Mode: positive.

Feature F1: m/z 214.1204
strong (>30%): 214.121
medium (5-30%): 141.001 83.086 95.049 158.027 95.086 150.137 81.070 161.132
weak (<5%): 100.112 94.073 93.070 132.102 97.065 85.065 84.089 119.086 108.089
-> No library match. No confident formula. Fragments with one fitting formula: 161.132 C12H17+, 132.102 C6H14NO2+, 119.086 C9H11+, 100.112 C6H14N+, 97.065 C6H9O+, 95.086 C7H11+, 95.049 C6H7O+, 93.070 C7H9+, 85.065 C5H9O+, 83.086 C6H11+, 81.070 C6H9+. It comes off at 7.4 min.

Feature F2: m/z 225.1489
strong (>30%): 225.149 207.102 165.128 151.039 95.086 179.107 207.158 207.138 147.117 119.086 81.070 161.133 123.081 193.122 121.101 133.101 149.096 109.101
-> C13H21O3+; most likely C13H20O3 as [M+H]+. No structure assigned. It comes off at 7.6 min.
Chance of each structure for C13H20O3 [M+H]+: 16% Methyl jasmonate, CCC=CCC1C(=O)CCC1CC(=O)OC | 84% none of these
Assigned peaks: m/z 225.149 C13H21O3+ (precursor) | m/z 207.138 C13H19O2+ (loss of H2O) | m/z 193.122 C12H17O2+ (loss of CH4O) | m/z 179.107 C11H15O2+ (loss of C2H6O) | m/z 165.128 C11H17O+ (loss of C2H4O2) | m/z 161.133 C12H17+ (loss of CH2O2 + H2O) | m/z 149.096 C10H13O+ (loss of C3H8O2) | m/z 147.117 C11H15+ (loss of C2H6O3) | m/z 133.101 C10H13+ (loss of C3H8O3) | m/z 123.081 C8H11O+ | m/z 119.086 C9H11+ | m/z 109.101 C8H13+ | m/z 95.086 C7H11+ | m/z 81.070 C6H9+

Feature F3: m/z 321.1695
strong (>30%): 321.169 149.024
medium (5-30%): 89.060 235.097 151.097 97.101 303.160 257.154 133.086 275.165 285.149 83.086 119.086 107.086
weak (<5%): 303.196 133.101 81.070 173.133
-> C18H25O5+; most likely C18H24O5 as [M+H]+. No structure assigned. A better scan would help confirm this. It comes off at 7.5 min.
Chance of each structure for C18H24O5 [M+H]+: 10% COC12CCC3(CO1)C1CCCC(=O)C1CC1OC(=O)C2(C)C13 (in silico) | 4% COC(=O)C12CC3CCC1(CC3=O)C1C(=O)CCC(C)(C)C1O2 | 86% none of these
Assigned peaks: m/z 321.169 C18H25O5+ (precursor) | m/z 303.160 C18H23O4+ (loss of H2O) | m/z 285.149 C18H21O3+ (loss of 2 H2O) | m/z 275.165 C17H23O3+ (loss of CH2O2) | m/z 257.154 C17H21O2+ (loss of CH2O2 + H2O) | m/z 235.097 C13H15O4+ (loss of C5H10O) | m/z 173.133 C13H17+ | m/z 151.097 C6H15O4+ | m/z 149.024 C8H5O3+ | m/z 133.101 C10H13+ | m/z 119.086 C9H11+ | m/z 107.086 C8H11+ | m/z 97.101 C7H13+ | m/z 83.086 C6H11+ | m/z 81.070 C6H9+

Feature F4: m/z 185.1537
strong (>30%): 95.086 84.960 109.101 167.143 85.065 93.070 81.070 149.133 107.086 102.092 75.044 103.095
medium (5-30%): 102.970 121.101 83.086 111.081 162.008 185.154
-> C11H21O2+; most likely C11H20O2 as [M+H]+. No structure assigned. It comes off at 7.6 min.
Assigned peaks: m/z 185.154 C11H21O2+ (precursor) | m/z 167.143 C11H19O+ (loss of H2O) | m/z 149.133 C11H17+ (loss of 2 H2O) | m/z 111.081 C7H11O+ (loss of C4H10O) | m/z 109.101 C8H13+ (loss of C3H8O2) | m/z 107.086 C8H11+ (loss of C3H10O2) | m/z 95.086 C7H11+ (loss of C4H10O2) | m/z 93.070 C7H9+ (loss of C4H12O2) | m/z 85.065 C5H9O+ | m/z 83.086 C6H11+ | m/z 81.070 C6H9+ | m/z 75.044 C3H7O2+

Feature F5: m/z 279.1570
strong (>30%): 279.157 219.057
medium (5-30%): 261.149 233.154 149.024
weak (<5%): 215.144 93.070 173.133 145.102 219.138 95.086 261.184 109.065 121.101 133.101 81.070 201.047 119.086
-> Ion formula C14H24NaO4+; adduct and structure open. Another ion of the same compound would help confirm this. It comes off at 7.5 min.

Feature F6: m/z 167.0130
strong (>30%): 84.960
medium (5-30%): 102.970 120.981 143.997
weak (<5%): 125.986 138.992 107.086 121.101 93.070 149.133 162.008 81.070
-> Reads as inorganic or metal-containing ion. It comes off at 7.4 min.

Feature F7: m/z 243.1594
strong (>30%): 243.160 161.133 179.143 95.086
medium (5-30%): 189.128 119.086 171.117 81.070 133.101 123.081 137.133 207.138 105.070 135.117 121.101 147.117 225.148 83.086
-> C13H23O4+; most likely C13H22O4 as [M+H]+. No structure assigned. It comes off at 7.4 min.
Assigned peaks: m/z 243.160 C13H23O4+ (precursor) | m/z 225.148 C13H21O3+ (loss of H2O) | m/z 207.138 C13H19O2+ (loss of 2 H2O) | m/z 189.128 C13H17O+ (loss of 3 H2O) | m/z 179.143 C12H19O+ (loss of CH2O2 + H2O) | m/z 171.117 C13H15+ (loss of H8O4) | m/z 161.133 C12H17+ (loss of CH6O4) | m/z 147.117 C11H15+ (loss of C2H8O4) | m/z 137.133 C10H17+ | m/z 135.117 C10H15+ | m/z 133.101 C10H13+ | m/z 123.081 C8H11O+ | m/z 119.086 C9H11+ | m/z 105.070 C8H9+ | m/z 95.086 C7H11+ | m/z 83.086 C6H11+ | m/z 81.070 C6H9+

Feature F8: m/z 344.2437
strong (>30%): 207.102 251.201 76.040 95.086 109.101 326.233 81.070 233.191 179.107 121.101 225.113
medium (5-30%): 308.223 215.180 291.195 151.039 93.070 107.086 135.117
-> C18H34NO5+; most likely C18H33NO5 as [M+H]+. No structure assigned. Class: Carboxylic acids and derivatives. It comes off at 7.4 min.
Chance of each structure for C18H33NO5 [M+H]+: 11% O=C(O)CNC(=O)CCCCCCCCC(=O)CCCCCCO (in silico) | 89% none of these
Assigned peaks: m/z 326.233 C18H32NO4+ (loss of H2O) | m/z 308.223 C18H30NO3+ (loss of 2 H2O) | m/z 291.195 C18H27O3+ (loss of 2 H2O + NH3) | m/z 251.201 C16H27O2+ (loss of C2H7NO3) | m/z 233.191 C16H25O+ | m/z 215.180 C16H23+ | m/z 179.107 C11H15O2+ | m/z 151.039 C8H7O3+ | m/z 135.117 C10H15+ | m/z 109.101 C8H13+ | m/z 107.086 C8H11+ | m/z 95.086 C7H11+ | m/z 93.070 C7H9+ | m/z 81.070 C6H9+ | m/z 76.040 C2H6NO2+

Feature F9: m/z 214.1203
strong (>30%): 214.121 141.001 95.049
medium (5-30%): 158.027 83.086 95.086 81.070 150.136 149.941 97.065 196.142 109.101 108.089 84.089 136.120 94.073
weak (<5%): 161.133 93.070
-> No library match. No confident formula. Fragments with one fitting formula: 161.133 C12H17+, 109.101 C8H13+, 97.065 C6H9O+, 95.086 C7H11+, 95.049 C6H7O+, 93.070 C7H9+, 83.086 C6H11+, 81.070 C6H9+. It comes off at 7.5 min.

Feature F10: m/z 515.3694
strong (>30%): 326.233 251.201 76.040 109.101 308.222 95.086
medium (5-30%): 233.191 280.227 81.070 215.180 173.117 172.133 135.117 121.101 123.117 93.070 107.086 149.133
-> C27H51N2O7+; most likely C27H47NO7 as [M+NH4]+. No structure assigned. Class: Carboxylic acids and derivatives. It comes off at 7.5 min.
Assigned peaks: m/z 326.233 C18H32NO4+ | m/z 308.222 C18H30NO3+ | m/z 280.227 C17H30NO2+ | m/z 251.201 C16H27O2+ | m/z 233.191 C16H25O+ | m/z 215.180 C16H23+ | m/z 173.117 C9H17O3+ | m/z 172.133 C9H18NO2+ | m/z 149.133 C11H17+ | m/z 135.117 C10H15+ | m/z 123.117 C9H15+ | m/z 109.101 C8H13+ | m/z 107.086 C8H11+ | m/z 95.086 C7H11+ | m/z 93.070 C7H9+ | m/z 81.070 C6H9+ | m/z 76.040 C2H6NO2+

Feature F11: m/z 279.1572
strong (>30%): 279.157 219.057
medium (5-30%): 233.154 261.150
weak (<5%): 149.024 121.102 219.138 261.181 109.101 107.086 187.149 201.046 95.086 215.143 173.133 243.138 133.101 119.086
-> Ion formula C14H24NaO4+; adduct and structure open. Another ion of the same compound would help confirm this. It comes off at 7.4 min.

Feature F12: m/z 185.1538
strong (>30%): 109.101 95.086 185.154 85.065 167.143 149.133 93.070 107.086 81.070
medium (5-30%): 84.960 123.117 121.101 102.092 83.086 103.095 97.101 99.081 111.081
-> C11H21O2+; most likely C11H20O2 as [M+H]+. No structure assigned. It comes off at 7.4 min.
Assigned peaks: m/z 185.154 C11H21O2+ (precursor) | m/z 167.143 C11H19O+ (loss of H2O) | m/z 149.133 C11H17+ (loss of 2 H2O) | m/z 123.117 C9H15+ (loss of C2H6O2) | m/z 111.081 C7H11O+ (loss of C4H10O) | m/z 109.101 C8H13+ (loss of C3H8O2) | m/z 107.086 C8H11+ (loss of C3H10O2) | m/z 99.081 C6H11O+ (loss of C5H10O) | m/z 97.101 C7H13+ (loss of C4H8O2) | m/z 95.086 C7H11+ (loss of C4H10O2) | m/z 93.070 C7H9+ (loss of C4H12O2) | m/z 85.065 C5H9O+ | m/z 83.086 C6H11+ | m/z 81.070 C6H9+

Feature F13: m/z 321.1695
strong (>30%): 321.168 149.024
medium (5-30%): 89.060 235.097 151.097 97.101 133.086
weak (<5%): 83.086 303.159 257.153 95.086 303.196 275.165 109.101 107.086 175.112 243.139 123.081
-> C18H25O5+; most likely C18H24O5 as [M+H]+. No structure assigned. A better scan would help confirm this. It comes off at 7.6 min.
Assigned peaks: m/z 321.168 C18H25O5+ (precursor) | m/z 303.159 C18H23O4+ (loss of H2O) | m/z 275.165 C17H23O3+ (loss of CH2O2) | m/z 257.153 C17H21O2+ (loss of CH2O2 + H2O) | m/z 243.139 C16H19O2+ (loss of C2H6O3) | m/z 235.097 C13H15O4+ (loss of C5H10O) | m/z 175.112 C12H15O+ | m/z 151.097 C6H15O4+ | m/z 149.024 C8H5O3+ | m/z 123.081 C8H11O+ | m/z 109.101 C8H13+ | m/z 107.086 C8H11+ | m/z 97.101 C7H13+ | m/z 95.086 C7H11+ | m/z 83.086 C6H11+

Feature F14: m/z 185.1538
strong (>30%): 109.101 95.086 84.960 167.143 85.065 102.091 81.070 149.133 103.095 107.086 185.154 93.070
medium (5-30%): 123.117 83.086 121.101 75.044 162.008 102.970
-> C11H21O2+; most likely C11H20O2 as [M+H]+. No structure assigned. It comes off at 7.5 min.
Assigned peaks: m/z 185.154 C11H21O2+ (precursor) | m/z 167.143 C11H19O+ (loss of H2O) | m/z 149.133 C11H17+ (loss of 2 H2O) | m/z 123.117 C9H15+ (loss of C2H6O2) | m/z 109.101 C8H13+ (loss of C3H8O2) | m/z 107.086 C8H11+ (loss of C3H10O2) | m/z 95.086 C7H11+ (loss of C4H10O2) | m/z 93.070 C7H9+ (loss of C4H12O2) | m/z 85.065 C5H9O+ | m/z 83.086 C6H11+ | m/z 81.070 C6H9+ | m/z 75.044 C3H7O2+

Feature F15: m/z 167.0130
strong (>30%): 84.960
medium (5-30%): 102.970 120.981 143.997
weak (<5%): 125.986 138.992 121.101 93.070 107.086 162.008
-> Reads as inorganic or metal-containing ion. It comes off at 7.5 min.

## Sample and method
Source given for the study: environmental samples
Instrument: Q Exactive
Sample: method: C18 reverse phase, Q Exactive, positive ESI; extract: solid phase extraction (PPL), methanol; material: dissolved organic matter from seawater (PPL extract)
Dataset: Lab ETNP 2017 and 2018
